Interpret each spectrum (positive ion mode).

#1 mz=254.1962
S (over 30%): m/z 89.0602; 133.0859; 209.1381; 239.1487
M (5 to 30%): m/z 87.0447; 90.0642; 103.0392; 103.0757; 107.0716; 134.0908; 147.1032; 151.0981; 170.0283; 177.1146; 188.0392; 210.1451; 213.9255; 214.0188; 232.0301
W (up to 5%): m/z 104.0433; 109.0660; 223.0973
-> Ion formula probably C11H28NO5+. Eluted at 1.1 min.
Peak assignments: 87.0447 C4H7O2+ | 89.0602 C4H9O2+ | 103.0392 C4H7O3+ | 103.0757 C5H11O2+ | 209.1381 C9H21O5+

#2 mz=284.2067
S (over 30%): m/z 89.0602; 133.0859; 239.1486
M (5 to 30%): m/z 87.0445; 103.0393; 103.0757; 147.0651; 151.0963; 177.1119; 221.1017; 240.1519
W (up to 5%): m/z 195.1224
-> Likely formula C12H26O6 ([M+NH4]+, ion C12H30NO6+). Eluted at 1.2 min.
Peak assignments: 87.0445 C4H7O2+ | 89.0602 C4H9O2+ | 103.0393 C4H7O3+ | 103.0757 C5H11O2+ | 147.0651 C6H11O4+ | 151.0963 C6H15O4+ | 195.1224 C8H19O5+ | 239.1486 C10H23O6+

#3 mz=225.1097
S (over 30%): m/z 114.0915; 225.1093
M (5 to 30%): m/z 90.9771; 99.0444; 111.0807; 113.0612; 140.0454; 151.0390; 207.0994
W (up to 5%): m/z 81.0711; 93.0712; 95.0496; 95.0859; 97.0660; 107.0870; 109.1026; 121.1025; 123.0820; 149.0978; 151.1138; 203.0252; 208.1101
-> Ion formula probably C10H18NaO4+. This scan alone may not settle the call. Eluted at 1.2 min.

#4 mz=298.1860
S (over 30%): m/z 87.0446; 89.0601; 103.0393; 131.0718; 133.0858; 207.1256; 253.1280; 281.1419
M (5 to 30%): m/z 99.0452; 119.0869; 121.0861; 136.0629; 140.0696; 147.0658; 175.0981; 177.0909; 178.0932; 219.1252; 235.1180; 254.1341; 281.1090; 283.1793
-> Ion formula probably C12H28NO7+. Eluted at 1.2 min.
Peak assignments: 87.0446 C4H7O2+ | 89.0601 C4H9O2+ | 103.0393 C4H7O3+ | 121.0861 C5H13O3+ | 147.0658 C6H11O4+ | 207.1256 C12H17NO2+• | 235.1180 C10H19O6+ | 253.1280 C10H21O7+

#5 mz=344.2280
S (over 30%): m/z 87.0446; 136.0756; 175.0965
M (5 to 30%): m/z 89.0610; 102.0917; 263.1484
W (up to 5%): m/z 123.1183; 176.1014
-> Ion formula probably C14H34NO8+. This scan alone may not settle the call. Eluted at 1.2 min.
Peak assignments: 87.0446 C4H7O2+ | 175.0965 C8H15O4+ | 263.1484 C12H23O6+

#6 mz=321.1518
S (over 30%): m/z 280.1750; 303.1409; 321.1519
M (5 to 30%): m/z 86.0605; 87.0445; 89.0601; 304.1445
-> Mass differences fit H2O to 303.1409. By mass alone: 89.0601 C4H9O2+, 87.0445 C4H7O2+, 86.0605 C4H8NO+. Formula: undetermined. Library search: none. Eluted at 1.2 min.

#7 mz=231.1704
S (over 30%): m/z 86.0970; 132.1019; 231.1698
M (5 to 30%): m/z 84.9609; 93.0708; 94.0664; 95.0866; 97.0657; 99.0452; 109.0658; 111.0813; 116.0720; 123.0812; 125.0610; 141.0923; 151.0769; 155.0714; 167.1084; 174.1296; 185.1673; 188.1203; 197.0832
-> Likely formula C11H22N2O3 ([M+H]+, ion C11H23N2O3+). Class: Carboxylic acids and derivatives. This scan alone may not settle the call. Eluted at 1.2 min.
Peak assignments: 86.0970 C5H12N+ | 93.0708 C7H9+ | 97.0657 C6H9O+ | 109.0658 C7H9O+ | 111.0813 C7H11O+ | 123.0812 C8H11O+ | 132.1019 C6H14NO2+ | 231.1698 C11H23N2O3+ (precursor)

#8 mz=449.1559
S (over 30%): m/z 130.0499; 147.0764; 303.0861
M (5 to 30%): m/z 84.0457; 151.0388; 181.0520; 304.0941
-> Likely formula C21H24N2O9 ([M+H]+, ion C21H25N2O9+). Eluted at 1.2 min.
Peak assignments: 130.0499 C5H8NO3+ | 147.0764 C5H11N2O3+ | 151.0388 C8H7O3+ | 303.0861 C16H15O6+
Candidates for C21H24N2O9 [M+H]+, with the chance of each: 0.15 NC(=O)CCC(NCc1c(O)cc(O)c2c1OC(c1ccc(O)c(O)c1)C(O)C2)C(=O)O (in silico) | 0.85 none of these

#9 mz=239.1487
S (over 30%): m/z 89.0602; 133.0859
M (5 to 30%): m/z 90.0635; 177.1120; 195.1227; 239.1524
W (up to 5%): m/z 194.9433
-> Likely pentaethylene glycol, OCCOCCOCCOCCOCCO (C10H22O6, [M+H]+). Class: Organooxygen compounds. Eluted at 1.2 min.
Peak assignments: 89.0602 C4H9O2+ (*CCOCCO) | 177.1120 C8H17O4+ (*CCOCCOCCOCCO) | 195.1227 C8H19O5+
Candidates for C10H22O6 [M+H]+, with the chance of each: 0.78 pentaethylene glycol, OCCOCCOCCOCCOCCO | 0.22 none of these

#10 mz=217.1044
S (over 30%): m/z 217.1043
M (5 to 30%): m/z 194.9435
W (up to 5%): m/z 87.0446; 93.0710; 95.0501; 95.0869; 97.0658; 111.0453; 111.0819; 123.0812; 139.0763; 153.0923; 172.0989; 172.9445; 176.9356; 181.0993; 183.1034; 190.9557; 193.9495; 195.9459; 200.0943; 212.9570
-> Likely inorganic or metal-containing ion. This scan alone may not settle the call. Eluted at 1.2 min.

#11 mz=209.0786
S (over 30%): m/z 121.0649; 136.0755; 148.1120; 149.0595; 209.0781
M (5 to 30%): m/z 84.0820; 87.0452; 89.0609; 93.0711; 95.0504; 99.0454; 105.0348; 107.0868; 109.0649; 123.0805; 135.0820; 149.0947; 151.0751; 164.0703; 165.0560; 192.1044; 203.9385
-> By mass alone: 123.0805 C8H11O+, 109.0649 C7H9O+. Formula: undetermined. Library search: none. Eluted at 1.2 min.

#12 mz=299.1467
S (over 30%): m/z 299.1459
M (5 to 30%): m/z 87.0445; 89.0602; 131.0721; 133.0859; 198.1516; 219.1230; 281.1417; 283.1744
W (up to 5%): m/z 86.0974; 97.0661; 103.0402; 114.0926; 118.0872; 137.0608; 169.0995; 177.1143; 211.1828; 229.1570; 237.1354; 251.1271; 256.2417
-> By mass alone: 89.0602 C4H9O2+, 87.0445 C4H7O2+. Often a marker: 89.0602 (polyethylene glycol unit); isomers are possible. Formula: undetermined. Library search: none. Eluted at 1.2 min.

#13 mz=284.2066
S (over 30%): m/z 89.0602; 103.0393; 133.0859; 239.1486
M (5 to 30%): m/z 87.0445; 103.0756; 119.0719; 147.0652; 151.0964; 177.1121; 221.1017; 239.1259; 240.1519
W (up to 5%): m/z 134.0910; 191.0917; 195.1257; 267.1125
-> Likely formula C12H26O6 ([M+NH4]+, ion C12H30NO6+). Eluted at 1.3 min.
Peak assignments: 87.0445 C4H7O2+ | 89.0602 C4H9O2+ | 103.0393 C4H7O3+ | 103.0756 C5H11O2+ | 147.0652 C6H11O4+ | 151.0964 C6H15O4+ | 239.1486 C10H23O6+

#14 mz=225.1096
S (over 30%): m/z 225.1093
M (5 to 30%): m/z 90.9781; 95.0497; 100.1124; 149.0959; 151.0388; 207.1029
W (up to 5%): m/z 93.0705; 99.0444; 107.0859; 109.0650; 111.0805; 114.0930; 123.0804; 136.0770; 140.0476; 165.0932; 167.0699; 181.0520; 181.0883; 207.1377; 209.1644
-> Likely formula C10H18O4 ([M+Na]+, ion C10H18NaO4+). Eluted at 1.3 min.

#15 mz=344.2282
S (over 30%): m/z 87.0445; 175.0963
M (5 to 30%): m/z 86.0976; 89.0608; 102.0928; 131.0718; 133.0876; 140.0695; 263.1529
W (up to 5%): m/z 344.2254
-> [M+NH4]+ of C14H30O8; probably heptaethylene glycol, OCCOCCOCCOCCOCCOCCOCCO or a near isomer. This scan alone may not settle the call. Eluted at 1.3 min.
Peak assignments: 87.0445 C4H7O2+ | 175.0963 C8H15O4+ | 344.2254 C14H34NO8+ (precursor)
Candidates for C14H30O8 [M+NH4]+, with the chance of each: 0.24 heptaethylene glycol, OCCOCCOCCOCCOCCOCCOCCO | 0.76 none of these

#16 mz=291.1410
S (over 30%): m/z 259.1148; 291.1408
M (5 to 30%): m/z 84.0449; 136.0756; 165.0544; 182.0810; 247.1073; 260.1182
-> Mass differences fit CH4O to 259.1148. By mass alone: 136.0756 C8H10NO+, 84.0449 C4H6NO+. Often a marker: 136.0756 (tyrosine immonium); isomers are possible. Candidate ion formulas, none certain: C17H23O2S+, score 0.11. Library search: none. Eluted at 1.3 min.

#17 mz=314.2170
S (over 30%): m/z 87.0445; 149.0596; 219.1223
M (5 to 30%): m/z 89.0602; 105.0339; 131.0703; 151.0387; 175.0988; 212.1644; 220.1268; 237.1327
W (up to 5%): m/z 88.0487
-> Ion formula probably C13H32NO7+. This ion alone may not settle the call. Eluted at 1.3 min.
Peak assignments: 87.0445 C4H7O2+ | 89.0602 C4H9O2+ | 105.0339 C7H5O+ | 131.0703 C6H11O3+ | 149.0596 C9H9O2+ | 212.1644 C12H22NO2+ | 219.1223 C10H19O5+ | 237.1327 C10H21O6+

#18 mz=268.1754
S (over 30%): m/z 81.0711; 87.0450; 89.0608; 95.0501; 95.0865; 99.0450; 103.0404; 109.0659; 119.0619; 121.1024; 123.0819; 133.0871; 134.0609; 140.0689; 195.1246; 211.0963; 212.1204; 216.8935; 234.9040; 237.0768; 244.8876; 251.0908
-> Ion formula probably C11H26NO6+. This scan alone may not settle the call. Eluted at 1.3 min.

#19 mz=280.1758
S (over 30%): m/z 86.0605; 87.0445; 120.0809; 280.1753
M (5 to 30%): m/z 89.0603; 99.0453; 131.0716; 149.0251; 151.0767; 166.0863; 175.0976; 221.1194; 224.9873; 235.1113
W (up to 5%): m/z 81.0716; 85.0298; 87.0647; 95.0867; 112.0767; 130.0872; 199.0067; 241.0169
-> Likely formula C12H25NO6 ([M+H]+, ion C12H26NO6+). This scan alone may not settle the call. Eluted at 1.3 min.
Peak assignments: 86.0605 C4H8NO+ | 87.0445 C4H7O2+ | 89.0603 C4H9O2+ | 112.0767 C6H10NO+ | 120.0809 C8H10N+ | 130.0872 C6H12NO2+ | 166.0863 C9H12NO2+ | 280.1753 C12H26NO6+ (precursor)
Candidates for C12H25NO6 [M+H]+, with the chance of each: 0.29 NCCCC(=O)OCCOCCOCCOCCO | 0.07 CC(=O)NCCOCCOCCOCCOCCO (in silico) | 0.04 4-[2-[2-[2-(2-hydroxyethoxy)ethoxy]ethoxy]ethoxy]butanamide, NC(=O)CCCOCCOCCOCCOCCO | 0.60 none of these

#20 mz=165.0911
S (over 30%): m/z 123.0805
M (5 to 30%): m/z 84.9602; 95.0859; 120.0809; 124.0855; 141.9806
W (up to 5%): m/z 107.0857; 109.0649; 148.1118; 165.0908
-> Likely formula C10H12O2 ([M+H]+, ion C10H13O2+). Eluted at 1.3 min.
Peak assignments: 95.0859 C7H11+ | 107.0857 C8H11+ | 109.0649 C7H9O+ | 123.0805 C8H11O+ | 165.0908 C10H13O2+ (precursor)

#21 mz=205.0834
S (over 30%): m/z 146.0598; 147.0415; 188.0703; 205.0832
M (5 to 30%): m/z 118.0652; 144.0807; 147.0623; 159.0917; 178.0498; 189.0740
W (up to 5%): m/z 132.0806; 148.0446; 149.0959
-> Ion formula probably C10H14NaO3+. Some main peaks are unassigned, so the spectrum may be mixed. Eluted at 1.3 min.

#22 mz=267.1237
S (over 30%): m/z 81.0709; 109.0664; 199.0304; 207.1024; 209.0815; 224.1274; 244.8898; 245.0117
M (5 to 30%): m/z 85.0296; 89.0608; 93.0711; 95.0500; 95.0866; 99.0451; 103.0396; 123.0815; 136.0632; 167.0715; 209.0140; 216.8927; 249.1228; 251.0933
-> Mass differences fit C2H4O2 to 207.1024. By mass alone: 103.0396 C4H7O3+. Formula: undetermined. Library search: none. Eluted at 1.3 min.

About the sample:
Source given for the study: environmental samples
Mass spectrometer: Q Exactive
Setting: roommates apartment
Extract: 50% ethanol swab
Material: surface swab
Study: MS Human Habitat Group 4
Keywords: Room, floor, furniture, environment
Repository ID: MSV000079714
